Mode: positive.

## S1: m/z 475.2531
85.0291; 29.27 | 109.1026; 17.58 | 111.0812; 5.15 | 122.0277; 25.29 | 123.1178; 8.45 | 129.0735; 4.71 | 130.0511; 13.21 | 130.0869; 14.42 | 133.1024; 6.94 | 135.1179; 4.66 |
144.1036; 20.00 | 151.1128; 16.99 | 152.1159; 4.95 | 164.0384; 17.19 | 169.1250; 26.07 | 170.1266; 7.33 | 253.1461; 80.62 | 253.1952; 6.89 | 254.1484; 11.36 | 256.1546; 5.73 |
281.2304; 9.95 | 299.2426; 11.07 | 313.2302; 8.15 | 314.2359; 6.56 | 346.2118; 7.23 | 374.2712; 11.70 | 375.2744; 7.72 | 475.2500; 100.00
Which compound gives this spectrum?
Ion C22H39N2O7S+, likely [M+H]+ of C22H38N2O7S; structure open. Observed at 4.1 min.
Ranked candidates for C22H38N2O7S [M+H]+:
  CCCCCC=CC(CC(=O)OC(CC(=O)[O-])C[N+](C)(C)C)SCC(NC(C)=O)C(=O)O (in silico) 0.17
  something else 0.83
Annotated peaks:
  85.0291 C4H5O2+
  109.1026 C8H13+
  111.0812 C7H11O+
  122.0277 C3H8NO2S+
  123.1178 C9H15+
  129.0735 C7H13S+
  130.0511 C5H8NO3+
  130.0869 C6H12NO2+
  133.1024 C10H13+
  135.1179 C10H15+
  144.1036 C7H14NO2+
  151.1128 C10H15O+
  164.0384 C5H10NO3S+
  253.1952 C19H25+
  256.1546 C13H22NO4+
  281.2304 C18H33S+
  299.2426 C18H35OS+
  375.2744 C20H39O6+
  475.2500 C22H39N2O7S+ precursor

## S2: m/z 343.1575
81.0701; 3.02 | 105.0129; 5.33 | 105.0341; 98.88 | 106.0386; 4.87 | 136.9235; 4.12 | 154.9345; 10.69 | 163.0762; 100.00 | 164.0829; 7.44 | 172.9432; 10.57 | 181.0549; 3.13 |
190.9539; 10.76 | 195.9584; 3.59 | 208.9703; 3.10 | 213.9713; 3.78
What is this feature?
[M+H]+ of C20H22O5; best candidate, uncertain: Di(propylene glycol) dibenzoate, CC(COCC(C)OC(=O)c1ccccc1)OC(=O)c1ccccc1. Likely class: Benzene and substituted derivatives. Observed at 4.1 min.
Ranked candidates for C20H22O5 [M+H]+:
  Di(propylene glycol) dibenzoate, CC(COCC(C)OC(=O)c1ccccc1)OC(=O)c1ccccc1 0.59
  2-(2-benzoyloxypropoxy)propyl benzoate, CC(COC(=O)c1ccccc1)OCC(C)OC(=O)c1ccccc1 0.11
  3-(3-benzoyloxypropoxy)propyl benzoate, O=C(OCCCOCCCOC(=O)c1ccccc1)c1ccccc1 0.10
  2-(1-benzoyloxypropan-2-yloxy)propyl benzoate, CC(COC(=O)c1ccccc1)OC(C)COC(=O)c1ccccc1 0.09
  something else 0.11
Annotated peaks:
  105.0341 C7H5O+
  163.0762 C10H11O2+

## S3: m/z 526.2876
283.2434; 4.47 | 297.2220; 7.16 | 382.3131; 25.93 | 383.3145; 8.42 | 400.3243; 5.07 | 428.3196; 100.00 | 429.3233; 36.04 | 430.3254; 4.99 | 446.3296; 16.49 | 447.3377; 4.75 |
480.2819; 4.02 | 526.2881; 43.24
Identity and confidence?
Ion formula probably C27H44NO7S+. Observed at 4.1 min.
Annotated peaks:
  297.2220 C21H29O+
  400.3243 C26H42NO2+
  428.3196 C27H42NO3+
  446.3296 C27H44NO4+
  480.2819 C26H42NO5S+
  526.2881 C27H44NO7S+ precursor

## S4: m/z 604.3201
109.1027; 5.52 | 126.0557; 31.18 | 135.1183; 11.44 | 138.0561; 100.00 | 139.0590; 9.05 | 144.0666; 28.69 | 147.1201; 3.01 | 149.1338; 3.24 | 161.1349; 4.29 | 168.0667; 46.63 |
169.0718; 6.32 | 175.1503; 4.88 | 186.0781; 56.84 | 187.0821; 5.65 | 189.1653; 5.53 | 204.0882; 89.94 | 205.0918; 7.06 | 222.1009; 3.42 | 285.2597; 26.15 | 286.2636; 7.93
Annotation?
Ranked ion formulas (unconfirmed): C29H50NO10S+ (score 0.19, explains 95%). Fragments with one fitting formula: 135.1183 C10H15+, 109.1027 C8H13+. Observed at 4.1 min.

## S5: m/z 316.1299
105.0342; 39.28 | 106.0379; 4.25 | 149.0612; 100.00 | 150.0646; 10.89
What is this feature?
Ranked ion formulas (unconfirmed): C16H18N3O4+ (score 0.56, explains 95%). The first would be C16H17N3O4 as [M+H]+. Assuming C16H18N3O4+: assigned ions: 149.0612 C9H9O2+, 105.0342 C7H5O+. Observed at 4.3 min.

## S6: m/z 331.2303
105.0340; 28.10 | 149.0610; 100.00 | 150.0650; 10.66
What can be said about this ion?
The ion is C21H31O3+. A better scan would help confirm this. Observed at 4.4 min.
Ranked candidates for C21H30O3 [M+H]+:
  Dehydroepiandrosterone acetate, CC(=O)OC1CCC2(C)C(=CCC3C4CCC(=O)C4(C)CCC32)C1 0.24
  16,17-Epoxypregnenolone, CC(=O)C12OC1CC1C3CC=C4CC(O)CCC4(C)C3CCC12C 0.08
  CC12CCC(O)CC1=CCC1C2CCC2(C)C1CC1CC(=O)OC12 0.06
  something else 0.62
Annotated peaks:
  105.0340 C7H5O+
  149.0610 C9H9O2+

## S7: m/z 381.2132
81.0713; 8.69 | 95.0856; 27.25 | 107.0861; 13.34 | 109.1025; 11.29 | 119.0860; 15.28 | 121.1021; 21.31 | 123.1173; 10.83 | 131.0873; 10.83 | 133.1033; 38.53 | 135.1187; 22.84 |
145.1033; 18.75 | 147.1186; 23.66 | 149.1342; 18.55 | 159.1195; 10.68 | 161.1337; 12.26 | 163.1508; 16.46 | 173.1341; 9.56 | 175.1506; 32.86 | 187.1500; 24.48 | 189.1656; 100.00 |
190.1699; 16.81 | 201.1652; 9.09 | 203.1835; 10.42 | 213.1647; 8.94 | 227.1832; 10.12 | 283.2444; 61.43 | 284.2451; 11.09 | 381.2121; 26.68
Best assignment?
Ion formula probably C21H33O4S+. Likely class: Steroids and steroid derivatives. Observed at 4.4 min.
Annotated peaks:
  81.0713 C6H9+
  95.0856 C7H11+
  107.0861 C8H11+
  109.1025 C8H13+
  119.0860 C9H11+
  121.1021 C9H13+
  123.1173 C9H15+
  131.0873 C10H11+
  135.1187 C10H15+
  145.1033 C11H13+
  147.1186 C11H15+
  149.1342 C11H17+
  159.1195 C9H19S+
  161.1337 C12H17+
  173.1341 C13H17+
  175.1506 C10H23S+
  187.1500 C14H19+
  189.1656 C14H21+
  201.1652 C15H21+
  203.1835 C12H27S+
  213.1647 C16H21+
  227.1832 C14H27S+
  283.2444 C21H31+
  381.2121 C21H33O4S+ precursor

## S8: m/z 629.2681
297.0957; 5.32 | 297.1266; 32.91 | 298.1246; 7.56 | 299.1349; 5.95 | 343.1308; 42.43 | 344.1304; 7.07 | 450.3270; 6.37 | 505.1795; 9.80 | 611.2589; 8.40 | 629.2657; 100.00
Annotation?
Ion formula probably C32H47Cl2O8+. This ion alone may not settle the call. Observed at 4.5 min.
Annotated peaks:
  297.0957 C14H17O7+
  299.1349 C17H25Cl2+
  505.1795 C24H35Cl2O7+
  611.2589 C32H45Cl2O7+
  629.2657 C32H47Cl2O8+ precursor

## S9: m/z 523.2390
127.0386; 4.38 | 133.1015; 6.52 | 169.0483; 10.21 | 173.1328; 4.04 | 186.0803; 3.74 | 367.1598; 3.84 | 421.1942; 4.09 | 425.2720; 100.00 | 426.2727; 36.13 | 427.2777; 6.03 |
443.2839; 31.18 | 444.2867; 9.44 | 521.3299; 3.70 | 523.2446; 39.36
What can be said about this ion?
Ranked ion formulas (unconfirmed): C27H41O6P2+ (score 0.12, explains 96%). Losses from the precursor: SO3 to 443.2839. Observed at 4.5 min.

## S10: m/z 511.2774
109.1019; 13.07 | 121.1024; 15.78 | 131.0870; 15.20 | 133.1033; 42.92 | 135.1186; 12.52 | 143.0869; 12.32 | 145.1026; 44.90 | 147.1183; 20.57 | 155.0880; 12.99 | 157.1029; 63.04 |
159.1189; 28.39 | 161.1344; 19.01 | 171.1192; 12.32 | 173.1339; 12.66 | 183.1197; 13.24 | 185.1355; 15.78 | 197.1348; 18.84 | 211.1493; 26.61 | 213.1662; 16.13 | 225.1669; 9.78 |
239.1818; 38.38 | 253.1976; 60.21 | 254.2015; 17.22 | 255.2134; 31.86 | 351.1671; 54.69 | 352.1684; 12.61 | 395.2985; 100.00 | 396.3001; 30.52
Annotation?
Ion C27H43O7S+, likely [M+H]+ of C27H42O7S; structure open. Likely class: Steroids and steroid derivatives. Observed at 4.5 min.
Annotated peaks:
  109.1019 C8H13+
  121.1024 C9H13+
  131.0870 C10H11+
  133.1033 C7H17S+
  135.1186 C10H15+
  143.0869 C11H11+
  145.1026 C11H13+
  147.1183 C11H15+
  155.0880 C9H15S+
  157.1029 C12H13+
  159.1189 C12H15+
  161.1344 C12H17+
  173.1339 C13H17+
  183.1197 C11H19S+
  185.1355 C11H21S+
  211.1493 C16H19+
  225.1669 C14H25S+
  351.1671 C19H27O4S+
  395.2985 C24H43O2S+

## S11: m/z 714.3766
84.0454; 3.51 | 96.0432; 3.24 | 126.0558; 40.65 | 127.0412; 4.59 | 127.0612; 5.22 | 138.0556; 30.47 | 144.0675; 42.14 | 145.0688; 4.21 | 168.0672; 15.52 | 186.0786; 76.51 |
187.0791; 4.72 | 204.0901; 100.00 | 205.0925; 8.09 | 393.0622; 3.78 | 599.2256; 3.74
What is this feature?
Ion C35H56NO14+, likely [M+H]+ of C35H55NO14; structure open. Likely class: Steroids and steroid derivatives. Observed at 4.5 min.
Annotated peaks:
  126.0558 C6H8NO2+
  138.0556 C7H8NO2+
  144.0675 C6H10NO3+
  168.0672 C8H10NO3+
  186.0786 C8H12NO4+

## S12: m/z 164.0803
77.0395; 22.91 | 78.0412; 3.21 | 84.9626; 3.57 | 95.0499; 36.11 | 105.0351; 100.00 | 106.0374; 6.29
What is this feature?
The ion is C10H11O2+. The selected precursor is its M+1 isotope peak. Observed at 4.5 min.

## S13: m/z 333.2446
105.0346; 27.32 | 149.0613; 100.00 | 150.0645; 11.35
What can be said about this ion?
Ion formula probably C21H33O3+. Observed at 4.6 min.
Annotated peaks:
  105.0346 C7H5O+
  149.0613 C9H9O2+

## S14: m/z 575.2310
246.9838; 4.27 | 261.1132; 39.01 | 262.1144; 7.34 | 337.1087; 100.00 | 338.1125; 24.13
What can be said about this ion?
Ion formula probably C31H36NaO9+. Observed at 4.6 min.

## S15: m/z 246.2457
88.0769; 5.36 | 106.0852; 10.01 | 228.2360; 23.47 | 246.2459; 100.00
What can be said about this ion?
The ion is C14H32NO2+. Observed at 4.6 min.

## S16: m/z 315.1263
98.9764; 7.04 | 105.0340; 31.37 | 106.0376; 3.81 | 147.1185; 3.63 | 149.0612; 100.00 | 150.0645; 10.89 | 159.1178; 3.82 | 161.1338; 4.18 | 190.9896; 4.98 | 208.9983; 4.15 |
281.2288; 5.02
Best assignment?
Likely Diethylene glycol dibenzoate, O=C(OCCOCCOC(=O)c1ccccc1)c1ccccc1 or a close isomer (C18H18O5, [M+H]+). Observed at 4.6 min.
Ranked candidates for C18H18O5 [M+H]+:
  Diethylene glycol dibenzoate, O=C(OCCOCCOC(=O)c1ccccc1)c1ccccc1 0.46
  something else 0.54
Annotated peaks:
  105.0340 C7H5O+
  149.0612 C9H9O2+

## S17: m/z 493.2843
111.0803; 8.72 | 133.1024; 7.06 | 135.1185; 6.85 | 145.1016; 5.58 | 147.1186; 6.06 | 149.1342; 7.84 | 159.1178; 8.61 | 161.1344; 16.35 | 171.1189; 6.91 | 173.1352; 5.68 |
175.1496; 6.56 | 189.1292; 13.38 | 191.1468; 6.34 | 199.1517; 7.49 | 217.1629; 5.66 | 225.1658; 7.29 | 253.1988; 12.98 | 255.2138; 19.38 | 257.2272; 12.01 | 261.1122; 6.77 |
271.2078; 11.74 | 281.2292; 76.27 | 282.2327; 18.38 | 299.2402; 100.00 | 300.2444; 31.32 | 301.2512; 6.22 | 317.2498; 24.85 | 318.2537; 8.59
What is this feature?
Ion formula probably C27H41O8+. Likely class: Steroids and steroid derivatives. Observed at 4.6 min.
Ranked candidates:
  CC(=O)C1CCC2C3CC=C4CC(OC5OC(C(=O)O)C(O)C(O)C5O)CCC4(C)C3CCC12C as [M+H]+ (in silico) 0.09
  17alpha-hydroxypregnanolone glucuronide, CC(=O)C1(O)CCC2C3CCC4CC(OC5OC(C(=O)O)C(O)C(O)C5O)CCC4(C)C3CCC21C as [M+H-H2O]+ 0.03
  something else 0.88
Annotated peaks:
  111.0803 C7H11O+
  133.1024 C10H13+
  135.1185 C10H15+
  145.1016 C11H13+
  147.1186 C11H15+
  149.1342 C11H17+
  159.1178 C12H15+
  161.1344 C12H17+
  171.1189 C13H15+
  175.1496 C13H19+
  189.1292 C13H17O+
  225.1658 C17H21+
  255.2138 C19H27+
  257.2272 C19H29+
  261.1122 C15H17O4+
  271.2078 C19H27O+
  281.2292 C21H29+
  299.2402 C21H31O+
  301.2512 C21H33O+
  317.2498 C21H33O2+

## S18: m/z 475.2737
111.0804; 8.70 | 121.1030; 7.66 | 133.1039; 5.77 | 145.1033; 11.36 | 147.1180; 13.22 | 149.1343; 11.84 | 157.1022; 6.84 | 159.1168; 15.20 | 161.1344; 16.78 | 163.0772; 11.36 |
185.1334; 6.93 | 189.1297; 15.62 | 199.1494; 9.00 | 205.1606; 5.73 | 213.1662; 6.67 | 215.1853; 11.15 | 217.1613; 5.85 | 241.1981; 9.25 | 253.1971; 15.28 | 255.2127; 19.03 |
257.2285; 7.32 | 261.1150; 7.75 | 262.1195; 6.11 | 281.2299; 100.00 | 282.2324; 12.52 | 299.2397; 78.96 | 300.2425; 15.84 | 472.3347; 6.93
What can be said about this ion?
Ion formula probably C27H39O7+. Observed at 4.6 min.
Annotated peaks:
  111.0804 C7H11O+
  121.1030 C9H13+
  145.1033 C11H13+
  147.1180 C11H15+
  149.1343 C11H17+
  157.1022 C12H13+
  159.1168 C12H15+
  161.1344 C12H17+
  163.0772 C10H11O2+
  185.1334 C14H17+
  189.1297 C13H17O+
  199.1494 C15H19+
  205.1606 C14H21O+
  213.1662 C16H21+
  217.1613 C15H21O+
  241.1981 C18H25+
  253.1971 C19H25+
  255.2127 C19H27+
  257.2285 C19H29+
  261.1150 C15H17O4+
  281.2299 C21H29+
  299.2397 C21H31O+

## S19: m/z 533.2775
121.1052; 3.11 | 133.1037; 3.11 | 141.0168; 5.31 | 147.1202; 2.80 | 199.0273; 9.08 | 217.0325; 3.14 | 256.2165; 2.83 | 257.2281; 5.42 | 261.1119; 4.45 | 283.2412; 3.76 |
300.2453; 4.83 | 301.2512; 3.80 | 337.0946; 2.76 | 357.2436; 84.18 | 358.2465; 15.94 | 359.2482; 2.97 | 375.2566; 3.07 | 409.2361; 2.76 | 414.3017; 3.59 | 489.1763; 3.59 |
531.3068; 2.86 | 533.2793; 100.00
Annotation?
Ion C27H42NaO9+, likely [M+Na]+ of C27H42O9; structure open. Observed at 4.6 min.
Ranked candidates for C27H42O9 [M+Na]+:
  17alpha-hydroxypregnanolone glucuronide, CC(=O)C1(O)CCC2C3CCC4CC(OC5OC(C(=O)O)C(O)C(O)C5O)CCC4(C)C3CCC21C 0.08
  CC12CCC(O)CC1CCC1C2CCC2(C)C(C(=O)COC3OC(C(=O)O)C(O)C(O)C3O)CCC12 0.06
  something else 0.86
Annotated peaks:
  141.0168 C4H6NaO4+
  257.2281 C19H29+
  533.2793 C27H42NaO9+ precursor

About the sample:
Organism or sample type: Homo sapiens
Acquired on: maXis
Preparation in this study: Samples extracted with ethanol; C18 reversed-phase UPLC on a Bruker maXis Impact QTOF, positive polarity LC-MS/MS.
Method: C18 RP-UPLC maXis Impact positive mode
Material: feces
Clinical group: healthy late preterm infant
